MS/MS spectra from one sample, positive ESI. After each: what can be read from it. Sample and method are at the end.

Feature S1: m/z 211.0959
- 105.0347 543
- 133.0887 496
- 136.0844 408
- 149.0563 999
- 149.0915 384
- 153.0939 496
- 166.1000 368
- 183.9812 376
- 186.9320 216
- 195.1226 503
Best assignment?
Ion formula probably C11H15O4+. Much of the strong signal is not assigned to this ion. tR 73 s.

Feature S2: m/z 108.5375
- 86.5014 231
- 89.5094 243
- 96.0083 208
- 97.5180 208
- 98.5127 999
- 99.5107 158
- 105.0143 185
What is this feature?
Likely inorganic or metal-containing ion. A better scan would help confirm this. Confidence 0.62. tR 74 s.

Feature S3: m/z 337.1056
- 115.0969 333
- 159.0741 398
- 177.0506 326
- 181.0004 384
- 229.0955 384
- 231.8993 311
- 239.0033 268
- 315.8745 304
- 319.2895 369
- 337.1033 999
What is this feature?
The ion is C18H18NaO5+. This ion alone may not settle the call. Much of the strong signal is not assigned to this ion. tR 75 s.

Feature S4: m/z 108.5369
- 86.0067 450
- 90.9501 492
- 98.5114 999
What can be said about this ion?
Likely inorganic or metal-containing ion. A better scan would help confirm this. Confidence 0.67. tR 75 s.

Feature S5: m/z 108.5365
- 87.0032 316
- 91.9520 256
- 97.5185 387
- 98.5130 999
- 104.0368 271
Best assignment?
Likely inorganic or metal-containing ion. A better scan would help confirm this. Confidence 0.76. tR 77 s.

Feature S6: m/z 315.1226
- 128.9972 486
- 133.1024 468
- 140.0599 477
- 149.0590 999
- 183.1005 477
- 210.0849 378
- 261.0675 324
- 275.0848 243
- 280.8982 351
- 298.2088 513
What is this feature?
Ion formula probably C18H19O5+. A better scan would help confirm this. Much of the strong signal is not assigned to this ion. tR 77 s.

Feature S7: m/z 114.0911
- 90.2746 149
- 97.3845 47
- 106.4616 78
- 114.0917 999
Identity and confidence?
The ion is C6H12NO+. A better scan would help confirm this. tR 79 s.

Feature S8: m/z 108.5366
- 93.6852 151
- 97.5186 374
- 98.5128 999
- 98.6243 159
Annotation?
Likely inorganic or metal-containing ion. A better scan would help confirm this. Confidence 0.74. tR 81 s.

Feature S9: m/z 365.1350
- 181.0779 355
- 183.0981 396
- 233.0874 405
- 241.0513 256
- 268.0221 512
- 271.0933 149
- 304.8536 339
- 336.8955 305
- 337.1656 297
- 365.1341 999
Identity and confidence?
Ion formula probably C20H22NaO5+. This ion alone may not settle the call. Much of the strong signal is not assigned to this ion. tR 81 s.

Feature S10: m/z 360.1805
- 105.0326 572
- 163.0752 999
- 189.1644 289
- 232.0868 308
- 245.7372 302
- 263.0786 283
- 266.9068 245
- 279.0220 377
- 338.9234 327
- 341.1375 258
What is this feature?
Ion formula probably C20H26NO5+. Class: Benzene and substituted derivatives. A better scan would help confirm this. Confidence 0.85. tR 85 s.
Annotated peaks: 189.1644 C14H21+ | 163.0752 C10H11O2+ | 105.0326 C7H5O+

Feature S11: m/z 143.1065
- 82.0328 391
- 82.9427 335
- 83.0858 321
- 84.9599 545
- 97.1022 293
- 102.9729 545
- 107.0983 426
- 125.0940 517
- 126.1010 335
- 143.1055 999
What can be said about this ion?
Ion C8H15O2+, likely [M+H]+ of C8H14O2; structure open. tR 87 s.

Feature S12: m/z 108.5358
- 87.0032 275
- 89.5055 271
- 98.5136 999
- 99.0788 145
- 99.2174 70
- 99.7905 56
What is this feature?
Likely inorganic or metal-containing ion. A better scan would help confirm this. Confidence 0.76. tR 88 s.

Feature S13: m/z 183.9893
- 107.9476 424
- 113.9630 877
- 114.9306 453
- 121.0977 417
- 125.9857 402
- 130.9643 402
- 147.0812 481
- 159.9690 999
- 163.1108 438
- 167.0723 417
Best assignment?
Likely inorganic or metal-containing ion. A better scan would help confirm this. Confidence 0.77. tR 92 s.

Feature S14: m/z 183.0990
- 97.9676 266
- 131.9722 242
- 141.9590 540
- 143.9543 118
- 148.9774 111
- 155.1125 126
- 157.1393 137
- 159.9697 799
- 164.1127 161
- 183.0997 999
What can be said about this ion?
Likely inorganic or metal-containing ion. A better scan would help confirm this. Confidence 0.78. tR 96 s.

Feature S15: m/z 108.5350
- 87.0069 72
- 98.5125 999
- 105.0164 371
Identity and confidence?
Likely inorganic or metal-containing ion. A better scan would help confirm this. Confidence 0.61. tR 98 s.

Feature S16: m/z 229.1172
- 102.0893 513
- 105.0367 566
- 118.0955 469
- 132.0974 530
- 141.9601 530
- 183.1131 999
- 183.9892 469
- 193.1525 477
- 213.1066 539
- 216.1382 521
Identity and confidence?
The ion is C10H17N2O4+. A better scan would help confirm this. Much of the strong signal is not assigned to this ion. tR 100 s.

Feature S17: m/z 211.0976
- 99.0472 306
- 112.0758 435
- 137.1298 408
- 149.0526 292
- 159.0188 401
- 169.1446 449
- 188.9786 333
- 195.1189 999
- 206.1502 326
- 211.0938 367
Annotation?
Ion formula probably C11H15O4+. A better scan would help confirm this. Much of the strong signal is not assigned to this ion. tR 100 s.

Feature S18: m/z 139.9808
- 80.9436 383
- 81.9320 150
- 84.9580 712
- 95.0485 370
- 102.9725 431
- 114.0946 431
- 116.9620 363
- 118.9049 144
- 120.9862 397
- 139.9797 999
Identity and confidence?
Likely inorganic or metal-containing ion. A better scan would help confirm this. Confidence 0.70. tR 101 s.

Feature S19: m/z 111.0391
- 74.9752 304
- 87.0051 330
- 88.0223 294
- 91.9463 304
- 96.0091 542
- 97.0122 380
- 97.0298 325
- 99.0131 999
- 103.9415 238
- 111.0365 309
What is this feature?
No confident formula. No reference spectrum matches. tR 101 s.

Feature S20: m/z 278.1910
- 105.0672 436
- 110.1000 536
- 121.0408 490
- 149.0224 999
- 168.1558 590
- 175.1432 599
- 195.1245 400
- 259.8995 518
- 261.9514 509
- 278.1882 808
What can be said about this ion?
Ion formula probably C20H24N+. A better scan would help confirm this. Much of the strong signal is not assigned to this ion. tR 106 s.

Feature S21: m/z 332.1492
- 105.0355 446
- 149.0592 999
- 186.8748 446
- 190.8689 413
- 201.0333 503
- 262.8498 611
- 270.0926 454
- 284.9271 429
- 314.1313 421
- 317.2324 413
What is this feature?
The ion is C18H22NO5+. A better scan would help confirm this. Much of the strong signal is not assigned to this ion. tR 107 s.

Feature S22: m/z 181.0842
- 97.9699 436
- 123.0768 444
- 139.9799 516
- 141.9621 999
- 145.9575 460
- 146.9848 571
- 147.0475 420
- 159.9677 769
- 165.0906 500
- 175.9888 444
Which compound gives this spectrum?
Ion formula probably C8H14NaO3+. This ion alone may not settle the call. Much of the strong signal is not assigned to this ion. tR 111 s.

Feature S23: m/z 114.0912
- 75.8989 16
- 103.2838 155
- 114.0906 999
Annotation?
Ion formula probably C6H12NO+. A better scan would help confirm this. tR 114 s.

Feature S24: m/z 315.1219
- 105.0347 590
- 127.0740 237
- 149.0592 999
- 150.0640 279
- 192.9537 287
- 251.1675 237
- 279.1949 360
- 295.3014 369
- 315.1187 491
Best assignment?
Likely Diethylene glycol dibenzoate, O=C(OCCOCCOC(=O)c1ccccc1)c1ccccc1 (C18H18O5, [M+H]+). Confidence 0.75. tR 115 s.
Annotated peaks: 315.1187 precursor | 149.0592 C9H9O2+ | 127.0740 C7H11O2+ | 105.0347 C7H5O+ benzoyl
Structure candidates for C18H18O5 [M+H]+, most likely first: Diethylene glycol dibenzoate, O=C(OCCOCCOC(=O)c1ccccc1)c1ccccc1 (0.75) | not listed (0.25)

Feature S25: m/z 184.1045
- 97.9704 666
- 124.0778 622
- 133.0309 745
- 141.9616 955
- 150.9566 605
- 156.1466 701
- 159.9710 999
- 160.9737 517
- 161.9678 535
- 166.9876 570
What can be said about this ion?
No confident formula. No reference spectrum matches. tR 116 s.

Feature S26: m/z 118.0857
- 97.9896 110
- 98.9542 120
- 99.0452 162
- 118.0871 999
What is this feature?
Ion formula probably C5H12NO2+. A better scan would help confirm this. tR 116 s.

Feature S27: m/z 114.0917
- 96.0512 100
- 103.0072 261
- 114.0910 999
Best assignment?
Ion formula probably C6H12NO+. A better scan would help confirm this. tR 116 s.

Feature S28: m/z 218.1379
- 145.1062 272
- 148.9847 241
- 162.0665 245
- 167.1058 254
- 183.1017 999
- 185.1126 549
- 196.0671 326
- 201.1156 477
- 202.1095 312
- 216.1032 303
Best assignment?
Ion formula probably C10H20NO4+. Much of the strong signal is not assigned to this ion. tR 121 s.

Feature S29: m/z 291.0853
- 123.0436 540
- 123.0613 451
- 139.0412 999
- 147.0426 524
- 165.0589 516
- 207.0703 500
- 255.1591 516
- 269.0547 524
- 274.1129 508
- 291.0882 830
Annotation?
The ion is C15H15O6+. Much of the strong signal is not assigned to this ion. tR 121 s.

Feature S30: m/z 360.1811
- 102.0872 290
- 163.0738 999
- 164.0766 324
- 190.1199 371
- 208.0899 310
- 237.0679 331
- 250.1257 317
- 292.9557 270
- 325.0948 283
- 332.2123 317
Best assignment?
Ion formula probably C20H26NO5+. A better scan would help confirm this. Much of the strong signal is not assigned to this ion. tR 121 s.

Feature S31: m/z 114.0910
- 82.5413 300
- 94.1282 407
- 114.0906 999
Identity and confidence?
Ion formula probably C6H12NO+. A better scan would help confirm this. tR 122 s.

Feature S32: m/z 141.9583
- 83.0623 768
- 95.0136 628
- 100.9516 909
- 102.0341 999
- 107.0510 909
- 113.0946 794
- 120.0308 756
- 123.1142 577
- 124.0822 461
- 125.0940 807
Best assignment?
No confident formula. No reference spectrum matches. tR 122 s.

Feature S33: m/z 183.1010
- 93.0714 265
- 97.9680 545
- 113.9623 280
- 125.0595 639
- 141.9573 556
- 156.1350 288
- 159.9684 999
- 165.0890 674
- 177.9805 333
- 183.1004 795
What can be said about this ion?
Ion formula probably C10H15O3+. Much of the strong signal is not assigned to this ion. tR 128 s.

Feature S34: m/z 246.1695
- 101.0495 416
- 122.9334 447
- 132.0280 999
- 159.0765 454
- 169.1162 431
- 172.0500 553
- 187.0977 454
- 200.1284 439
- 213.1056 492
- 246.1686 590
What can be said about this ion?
Ion formula probably C12H24NO4+. A better scan would help confirm this. tR 130 s.

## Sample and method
Source: Homo sapiens
Acquired on: maXis
Run details: treatment: personal products resumed; clinical group: healthy; time: week 9; material: skin swab, Foot; method: C18 positive ESI, maXis Q-TOF
Data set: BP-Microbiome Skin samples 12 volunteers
